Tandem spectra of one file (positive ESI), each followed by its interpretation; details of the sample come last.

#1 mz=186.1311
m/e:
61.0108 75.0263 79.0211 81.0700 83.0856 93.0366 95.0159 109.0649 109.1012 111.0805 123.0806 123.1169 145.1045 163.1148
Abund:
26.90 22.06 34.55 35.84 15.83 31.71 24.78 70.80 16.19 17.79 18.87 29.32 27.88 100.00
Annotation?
By mass alone: 123.1169 C9H15+, 109.1012 C8H13+, 83.0856 C6H11+, 81.0700 C6H9+. tR 171 s.

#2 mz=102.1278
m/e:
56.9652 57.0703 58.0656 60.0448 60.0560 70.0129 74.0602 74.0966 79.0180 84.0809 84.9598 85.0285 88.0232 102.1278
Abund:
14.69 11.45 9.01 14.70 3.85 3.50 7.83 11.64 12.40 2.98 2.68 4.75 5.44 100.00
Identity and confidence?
Ion formula probably C6H16N+. tR 128 s.

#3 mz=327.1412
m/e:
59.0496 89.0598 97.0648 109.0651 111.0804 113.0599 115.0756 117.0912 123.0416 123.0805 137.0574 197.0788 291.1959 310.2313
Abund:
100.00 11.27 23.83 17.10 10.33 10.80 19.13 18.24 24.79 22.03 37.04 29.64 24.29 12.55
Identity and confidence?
Ion formula probably C14H24NaO7+. This spectrum alone may not be enough to confirm it. Estimated probability 0.64. tR 176 s.
Fragment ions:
  59.0496 C3H7O+
  89.0598 C4H9O2+
  97.0648 C6H9O+
  109.0651 C7H9O+
  111.0804 C7H11O+
  113.0599 C6H9O2+
  115.0756 C6H11O2+
  117.0912 C6H13O2+
  123.0416 C5H8NaO2+
  137.0574 C6H10NaO2+ (C8H14O5 lost)
  197.0788 C8H14NaO4+ (C6H10O3 lost)

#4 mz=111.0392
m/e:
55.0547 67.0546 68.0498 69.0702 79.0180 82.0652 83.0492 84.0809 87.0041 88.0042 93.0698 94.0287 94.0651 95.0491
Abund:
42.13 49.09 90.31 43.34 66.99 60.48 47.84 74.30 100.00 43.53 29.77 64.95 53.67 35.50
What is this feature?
Unknown. tR 109 s.

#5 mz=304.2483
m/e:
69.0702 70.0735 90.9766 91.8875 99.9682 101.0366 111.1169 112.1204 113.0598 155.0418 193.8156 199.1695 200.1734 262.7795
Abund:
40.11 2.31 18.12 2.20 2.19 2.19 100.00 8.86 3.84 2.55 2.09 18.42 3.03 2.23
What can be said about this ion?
Ion formula probably C16H34NO4+. This spectrum alone may not be enough to confirm it. Estimated probability 0.68. tR 102 s.
Possible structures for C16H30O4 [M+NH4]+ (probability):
  2,2,4-Trimethyl-1,3-pentadienol diisobutyrate, CC(C)C(=O)OCC(C)(C)C(OC(=O)C(C)C)C(C)C, p=0.47
  (3-butanoyloxy-2,2,4-trimethylpentyl) butanoate, CCCC(=O)OCC(C)(C)C(OC(=O)CCC)C(C)C, p=0.05
  not listed, p=0.48
Fragment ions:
  69.0702 C5H9+
  111.1169 C8H15+ (C8H19NO4 lost)
  199.1695 C12H23O2+ (C4H11NO2 lost)

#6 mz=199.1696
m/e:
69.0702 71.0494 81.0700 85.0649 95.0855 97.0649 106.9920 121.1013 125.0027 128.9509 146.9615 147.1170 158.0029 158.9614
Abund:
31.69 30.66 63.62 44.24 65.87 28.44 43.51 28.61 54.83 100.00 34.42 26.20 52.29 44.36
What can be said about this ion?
Ion C12H23O2+, likely [M+H]+ of C12H22O2; structure open. Estimated probability 0.73. tR 169 s.
Fragment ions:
  69.0702 C5H9+ (C7H14O2 lost)
  71.0494 C4H7O+ (C8H16O lost)
  81.0700 C6H9+ (C6H14O2 lost)
  85.0649 C5H9O+ (C7H14O lost)
  95.0855 C7H11+ (C5H12O2 lost)
  97.0649 C6H9O+ (C6H14O lost)
  121.1013 C9H13+ (C3H10O2 lost)
  147.1170 C11H15+ (CH8O2 lost)

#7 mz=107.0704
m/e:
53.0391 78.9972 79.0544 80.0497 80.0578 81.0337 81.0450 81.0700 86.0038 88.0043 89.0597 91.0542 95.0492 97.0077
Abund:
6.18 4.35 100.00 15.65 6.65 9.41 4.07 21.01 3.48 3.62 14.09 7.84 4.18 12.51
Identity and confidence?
Ion C4H11O3+, likely [M+H]+ of C4H10O3; structure open. Much of the strong signal is not assigned to this ion. tR 102 s.

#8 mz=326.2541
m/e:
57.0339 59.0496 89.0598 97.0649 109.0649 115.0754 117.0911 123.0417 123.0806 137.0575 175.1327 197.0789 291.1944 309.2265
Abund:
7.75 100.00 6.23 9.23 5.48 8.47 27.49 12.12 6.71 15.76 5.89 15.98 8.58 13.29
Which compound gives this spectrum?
[M+NH4]+ of C15H32O6; a weak lead is PPG (5), CC(O)COC(C)COC(C)COC(C)COC(C)CO or something close to it. Estimated probability 0.58. tR 178 s.
Possible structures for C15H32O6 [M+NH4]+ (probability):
  PPG (5), CC(O)COC(C)COC(C)COC(C)COC(C)CO, p=0.43
  CC(O)COC(C)COCC(C)OCC(C)OCC(C)O, p=0.06
  not listed, p=0.51
Fragment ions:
  57.0339 C3H5O+
  59.0496 C3H7O+
  89.0598 C4H9O2+
  97.0649 C6H9O+
  109.0649 C7H9O+
  115.0754 C6H11O2+
  117.0911 C6H13O2+
  175.1327 C9H19O3+ (C6H17NO3 lost)
  309.2265 C15H33O6+ (NH3 lost)

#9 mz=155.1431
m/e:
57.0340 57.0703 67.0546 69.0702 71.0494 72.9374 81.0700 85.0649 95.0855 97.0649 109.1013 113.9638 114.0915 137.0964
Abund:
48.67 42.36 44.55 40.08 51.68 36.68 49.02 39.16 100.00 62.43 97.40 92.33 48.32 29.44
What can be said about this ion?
Neutral losses: C2H6O to 109.1013. By mass alone: 109.1013 C8H13+, 97.0649 C6H9O+, 95.0855 C7H11+, 85.0649 C5H9O+, 81.0700 C6H9+, 71.0494 C4H7O+, 69.0702 C5H9+, 67.0546 C5H7+, 57.0703 C4H9+, 57.0340 C3H5O+. tR 174 s.

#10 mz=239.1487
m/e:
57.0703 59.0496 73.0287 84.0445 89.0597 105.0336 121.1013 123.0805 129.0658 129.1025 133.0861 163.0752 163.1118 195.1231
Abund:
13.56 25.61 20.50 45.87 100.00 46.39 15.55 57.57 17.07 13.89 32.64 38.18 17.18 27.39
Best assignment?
By mass alone: 133.0861 C6H13O3+, 129.1025 C6H13N2O+, 129.0658 C5H9N2O2+, 89.0597 C4H9O2+, 84.0445 C4H6NO+, 59.0496 C3H7O+, 57.0703 C4H9+. Possible markers: 133.0861 (polyethylene glycol unit), 89.0597 (polyethylene glycol unit), 84.0445 (glutamate or glutamine fragment). tR 127 s.

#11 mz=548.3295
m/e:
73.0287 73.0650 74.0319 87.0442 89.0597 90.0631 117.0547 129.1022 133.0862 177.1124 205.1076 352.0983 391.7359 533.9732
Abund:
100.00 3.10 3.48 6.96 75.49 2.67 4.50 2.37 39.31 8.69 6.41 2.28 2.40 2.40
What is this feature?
Ion C23H50NO13+, likely [M+NH4]+ of C23H46O13; structure open. Likely class: Carboxylic acids and derivatives. Estimated probability 0.88. tR 174 s.
Possible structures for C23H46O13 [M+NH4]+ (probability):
  O=COCCOCCOCCOCCOCCOCCOCCOCCOCCOCCOCCO (in silico), p=0.20
  not listed, p=0.80
Fragment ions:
  73.0287 C3H5O2+
  87.0442 C4H7O2+
  89.0597 C4H9O2+
  117.0547 C5H9O3+
  133.0862 C6H13O3+
  177.1124 C8H17O4+
  205.1076 C9H17O5+

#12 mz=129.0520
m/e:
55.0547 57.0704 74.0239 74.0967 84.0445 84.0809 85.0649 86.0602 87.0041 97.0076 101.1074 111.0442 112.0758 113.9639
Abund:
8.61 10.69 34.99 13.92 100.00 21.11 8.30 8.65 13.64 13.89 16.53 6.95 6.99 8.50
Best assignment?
Neutral losses: C3H6 to 87.0041. By mass alone: 84.0445 C4H6NO+, 74.0239 C2H4NO2+, 57.0704 C4H9+. Possible markers: 84.0445 (glutamate or glutamine fragment). tR 134 s.

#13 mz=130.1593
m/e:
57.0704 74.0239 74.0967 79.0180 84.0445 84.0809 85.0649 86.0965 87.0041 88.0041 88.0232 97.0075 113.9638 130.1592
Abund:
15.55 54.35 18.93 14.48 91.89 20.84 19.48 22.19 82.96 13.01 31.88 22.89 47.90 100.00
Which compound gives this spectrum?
Ion formula probably C8H20N+. Much of the strong signal is not assigned to this ion. tR 141 s.

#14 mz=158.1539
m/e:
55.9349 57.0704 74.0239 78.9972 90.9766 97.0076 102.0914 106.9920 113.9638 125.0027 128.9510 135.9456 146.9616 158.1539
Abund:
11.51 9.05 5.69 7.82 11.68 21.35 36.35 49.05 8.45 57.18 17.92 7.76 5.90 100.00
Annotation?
Ion formula probably C9H20NO+. Much of the strong signal is not assigned to this ion. tR 177 s.

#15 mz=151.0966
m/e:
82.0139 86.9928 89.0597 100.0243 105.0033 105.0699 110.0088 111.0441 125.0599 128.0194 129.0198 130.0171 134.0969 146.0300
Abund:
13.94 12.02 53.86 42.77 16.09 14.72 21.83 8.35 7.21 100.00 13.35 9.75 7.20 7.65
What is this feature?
The ion is C6H15O4+. Much of the strong signal is not assigned to this ion. tR 110 s.

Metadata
Sample metadata: blank or medium control
MassIVE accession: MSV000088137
